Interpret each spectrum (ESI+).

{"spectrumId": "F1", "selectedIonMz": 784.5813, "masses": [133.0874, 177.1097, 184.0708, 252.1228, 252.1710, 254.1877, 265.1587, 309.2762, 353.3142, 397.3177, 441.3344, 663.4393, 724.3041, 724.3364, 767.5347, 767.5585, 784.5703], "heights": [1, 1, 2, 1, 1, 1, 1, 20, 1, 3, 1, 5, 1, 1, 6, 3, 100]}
Tentative composition C44H83NO8P+. It comes off at 2.8 min.

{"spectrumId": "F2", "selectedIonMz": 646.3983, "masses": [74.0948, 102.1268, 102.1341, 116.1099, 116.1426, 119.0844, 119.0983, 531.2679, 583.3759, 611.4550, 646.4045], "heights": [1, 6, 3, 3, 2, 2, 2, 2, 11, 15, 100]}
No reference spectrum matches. No confident formula. By mass alone: 116.1426 C7H18N+, 102.1268 C6H16N+. It comes off at 3.0 min.

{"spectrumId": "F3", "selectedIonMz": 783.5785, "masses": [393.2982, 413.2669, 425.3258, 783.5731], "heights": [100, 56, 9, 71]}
C46H80NaO8+; most likely C46H80O8 as [M+Na]+. No structure assigned. It comes off at 3.4 min.

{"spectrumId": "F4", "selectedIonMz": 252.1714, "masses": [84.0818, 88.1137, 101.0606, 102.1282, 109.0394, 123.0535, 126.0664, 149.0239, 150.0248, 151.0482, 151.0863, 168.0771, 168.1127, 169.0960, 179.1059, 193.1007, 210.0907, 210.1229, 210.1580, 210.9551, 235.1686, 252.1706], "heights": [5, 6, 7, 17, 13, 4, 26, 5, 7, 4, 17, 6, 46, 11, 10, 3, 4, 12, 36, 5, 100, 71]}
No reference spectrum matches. No confident formula. By mass alone: 109.0394 C5H5N2O+, 102.1282 C6H16N+, 101.0606 C5H9O2+. It comes off at 3.7 min.

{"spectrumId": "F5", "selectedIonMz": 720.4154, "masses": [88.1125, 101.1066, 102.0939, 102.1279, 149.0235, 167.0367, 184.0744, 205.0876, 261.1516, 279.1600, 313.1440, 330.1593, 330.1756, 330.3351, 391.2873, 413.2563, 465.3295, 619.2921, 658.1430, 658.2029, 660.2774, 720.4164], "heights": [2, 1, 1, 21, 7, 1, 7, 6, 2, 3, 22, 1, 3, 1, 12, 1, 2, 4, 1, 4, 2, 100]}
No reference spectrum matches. Formula candidates: C35H62NO14+ 0.14. By mass alone: 102.1279 C6H16N+, 88.1125 C5H14N+. It comes off at 4.2 min.

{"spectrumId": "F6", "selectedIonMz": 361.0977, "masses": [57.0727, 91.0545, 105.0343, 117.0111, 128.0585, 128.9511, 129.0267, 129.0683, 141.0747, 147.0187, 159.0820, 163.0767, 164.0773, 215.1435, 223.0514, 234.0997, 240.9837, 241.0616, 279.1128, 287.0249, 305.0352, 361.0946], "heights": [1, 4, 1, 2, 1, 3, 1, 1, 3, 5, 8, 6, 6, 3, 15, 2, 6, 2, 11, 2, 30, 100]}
Tentative composition C15H23O6P2+. May be an in-source fragment. It comes off at 4.6 min.

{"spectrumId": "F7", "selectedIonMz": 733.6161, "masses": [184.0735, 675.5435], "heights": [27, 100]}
A weak lead: SM 36:0;O2, C41H85N2O6P, [M+H]+. It comes off at 5.1 min.

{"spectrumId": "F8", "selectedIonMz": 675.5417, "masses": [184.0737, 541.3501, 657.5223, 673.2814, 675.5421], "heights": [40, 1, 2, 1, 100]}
C37H76N2O6P+; most likely C37H75N2O6P as [M+H]+. No structure assigned. It comes off at 5.3 min.

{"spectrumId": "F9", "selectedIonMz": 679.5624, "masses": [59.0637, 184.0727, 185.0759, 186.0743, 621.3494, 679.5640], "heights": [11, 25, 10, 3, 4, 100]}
Tentative composition C37H78N2O6P+. The selected precursor is its M+2 isotope peak. It comes off at 5.4 min.

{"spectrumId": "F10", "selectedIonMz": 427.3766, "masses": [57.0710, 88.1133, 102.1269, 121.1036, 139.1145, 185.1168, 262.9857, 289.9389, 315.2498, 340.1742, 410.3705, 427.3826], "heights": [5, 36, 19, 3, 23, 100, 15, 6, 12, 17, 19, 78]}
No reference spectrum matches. No confident formula. By mass alone: 102.1269 C6H16N+, 88.1133 C5H14N+, 57.0710 C4H9+. It comes off at 8.7 min.

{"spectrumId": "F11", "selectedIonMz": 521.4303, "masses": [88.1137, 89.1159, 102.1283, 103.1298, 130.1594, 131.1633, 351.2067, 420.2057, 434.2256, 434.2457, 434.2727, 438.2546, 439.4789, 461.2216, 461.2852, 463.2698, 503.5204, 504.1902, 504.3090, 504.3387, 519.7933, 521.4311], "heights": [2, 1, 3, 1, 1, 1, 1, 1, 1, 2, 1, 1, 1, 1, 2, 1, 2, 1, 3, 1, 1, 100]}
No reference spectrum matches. No confident formula. By mass alone: 130.1594 C8H20N+, 102.1283 C6H16N+. It comes off at 9.1 min.

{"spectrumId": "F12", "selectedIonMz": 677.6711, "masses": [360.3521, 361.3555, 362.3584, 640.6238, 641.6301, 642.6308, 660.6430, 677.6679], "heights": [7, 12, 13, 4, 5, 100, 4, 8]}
Likely inorganic or metal-containing ion. It comes off at 9.2 min.

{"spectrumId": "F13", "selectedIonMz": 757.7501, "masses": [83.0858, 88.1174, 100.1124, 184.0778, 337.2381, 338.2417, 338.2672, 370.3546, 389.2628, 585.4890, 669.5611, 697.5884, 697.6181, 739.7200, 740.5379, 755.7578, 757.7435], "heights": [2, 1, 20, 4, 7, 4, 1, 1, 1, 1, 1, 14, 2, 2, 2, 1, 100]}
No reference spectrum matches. No confident formula. By mass alone: 100.1124 C6H14N+, 83.0858 C6H11+. It comes off at 9.3 min.

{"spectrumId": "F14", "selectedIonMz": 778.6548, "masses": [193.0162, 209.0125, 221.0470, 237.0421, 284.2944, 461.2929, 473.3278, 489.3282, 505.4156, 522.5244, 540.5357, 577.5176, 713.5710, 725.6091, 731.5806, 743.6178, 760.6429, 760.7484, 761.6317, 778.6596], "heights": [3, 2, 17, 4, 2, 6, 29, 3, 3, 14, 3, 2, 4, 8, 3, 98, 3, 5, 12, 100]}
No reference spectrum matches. No confident formula. Precursor loses NH3 to 761.6317, H2O + NH3 to 743.6178. It comes off at 9.8 min.

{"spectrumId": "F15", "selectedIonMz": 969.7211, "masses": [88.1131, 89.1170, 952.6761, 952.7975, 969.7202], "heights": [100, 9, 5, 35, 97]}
Tentative composition C61H102KO6+. Another ion of the same compound would help confirm this. It comes off at 10.3 min.

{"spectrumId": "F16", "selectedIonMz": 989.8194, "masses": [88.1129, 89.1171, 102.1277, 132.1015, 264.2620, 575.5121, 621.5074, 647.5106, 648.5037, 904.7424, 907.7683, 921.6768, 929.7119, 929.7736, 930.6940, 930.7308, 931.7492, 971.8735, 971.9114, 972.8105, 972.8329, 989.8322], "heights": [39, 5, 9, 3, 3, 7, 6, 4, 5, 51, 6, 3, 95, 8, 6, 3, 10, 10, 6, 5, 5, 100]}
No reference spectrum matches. No confident formula. By mass alone: 102.1277 C6H16N+, 88.1129 C5H14N+. It comes off at 10.3 min.

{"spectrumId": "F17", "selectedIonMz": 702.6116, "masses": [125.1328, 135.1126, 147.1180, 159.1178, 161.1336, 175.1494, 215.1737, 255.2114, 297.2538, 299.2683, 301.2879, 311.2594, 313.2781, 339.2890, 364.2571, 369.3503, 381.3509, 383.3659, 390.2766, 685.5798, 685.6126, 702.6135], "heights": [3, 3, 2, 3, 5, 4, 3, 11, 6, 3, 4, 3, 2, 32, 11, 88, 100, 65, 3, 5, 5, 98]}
Peaks explained: 383.3659 C28H47+, 381.3509 C28H45+, 369.3503 C27H45+. Tentatively SE 28:1/20:5, CCC=CCC=CCC=CCC=CCC=CCCCC(=O)OC1CCC2(C)C(=CCC3C2CCC2(C)C(C(C)CCC(C)C(C)C)CCC32)C1 or a related isomer (C48H76O2, [M+NH4]+). Class: Steroids and steroid derivatives. It comes off at 10.5 min.
Ranked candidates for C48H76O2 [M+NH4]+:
- SE 28:1/20:5, CCC=CCC=CCC=CCC=CCC=CCCCC(=O)OC1CCC2(C)C(=CCC3C2CCC2(C)C(C(C)CCC(C)C(C)C)CCC32)C1: 53%
- other: 47%

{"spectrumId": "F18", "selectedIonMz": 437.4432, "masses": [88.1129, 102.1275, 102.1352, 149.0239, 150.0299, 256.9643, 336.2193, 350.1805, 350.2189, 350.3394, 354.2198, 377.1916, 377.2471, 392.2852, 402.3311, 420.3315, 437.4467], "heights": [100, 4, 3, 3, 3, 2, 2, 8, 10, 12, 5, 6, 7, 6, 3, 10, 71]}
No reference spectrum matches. Formula candidates: C28H57N2O+ 0.12. By mass alone: 88.1129 C5H14N+. It comes off at 11.1 min.

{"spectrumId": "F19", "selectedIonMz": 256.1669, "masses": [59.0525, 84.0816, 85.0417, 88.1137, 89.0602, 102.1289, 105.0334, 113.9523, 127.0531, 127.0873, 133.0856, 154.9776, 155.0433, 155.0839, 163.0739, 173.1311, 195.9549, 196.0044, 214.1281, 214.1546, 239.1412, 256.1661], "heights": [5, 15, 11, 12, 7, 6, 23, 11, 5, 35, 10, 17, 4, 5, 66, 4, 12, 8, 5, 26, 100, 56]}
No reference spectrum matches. No confident formula. Precursor loses NH3 to 239.1412. By mass alone: 127.0873 C6H11N2O+, 89.0602 C4H9O2+, 84.0816 C5H10N+. It comes off at 11.5 min.

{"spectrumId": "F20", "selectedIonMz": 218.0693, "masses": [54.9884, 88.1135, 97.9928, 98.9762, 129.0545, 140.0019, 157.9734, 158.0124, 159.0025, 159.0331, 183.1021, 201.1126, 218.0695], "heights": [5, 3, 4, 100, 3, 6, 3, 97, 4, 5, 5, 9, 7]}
Reads as calcium adduct ion (CaC7H16NO4+). It comes off at 16.0 min.

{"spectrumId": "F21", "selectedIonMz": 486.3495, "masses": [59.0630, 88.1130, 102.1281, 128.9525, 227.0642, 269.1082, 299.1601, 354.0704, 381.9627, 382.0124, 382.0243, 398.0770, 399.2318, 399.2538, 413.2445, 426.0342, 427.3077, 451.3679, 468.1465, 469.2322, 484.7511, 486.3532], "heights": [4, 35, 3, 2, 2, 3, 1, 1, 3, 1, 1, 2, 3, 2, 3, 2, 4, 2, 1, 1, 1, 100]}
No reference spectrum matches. No confident formula. By mass alone: 102.1281 C6H16N+, 88.1130 C5H14N+. It comes off at 16.3 min.

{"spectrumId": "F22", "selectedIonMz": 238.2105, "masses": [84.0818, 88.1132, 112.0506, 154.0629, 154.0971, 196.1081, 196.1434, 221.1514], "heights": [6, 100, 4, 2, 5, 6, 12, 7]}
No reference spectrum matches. No confident formula. It comes off at 17.1 min.

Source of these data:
Organism: Homo sapiens
Study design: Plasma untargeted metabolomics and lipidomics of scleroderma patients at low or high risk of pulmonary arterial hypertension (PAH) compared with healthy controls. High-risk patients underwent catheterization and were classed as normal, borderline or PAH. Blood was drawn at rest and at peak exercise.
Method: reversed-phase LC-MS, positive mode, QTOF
Clinical group: scleroderma with PAH
Material: plasma
Treatment: peak exercise
Study: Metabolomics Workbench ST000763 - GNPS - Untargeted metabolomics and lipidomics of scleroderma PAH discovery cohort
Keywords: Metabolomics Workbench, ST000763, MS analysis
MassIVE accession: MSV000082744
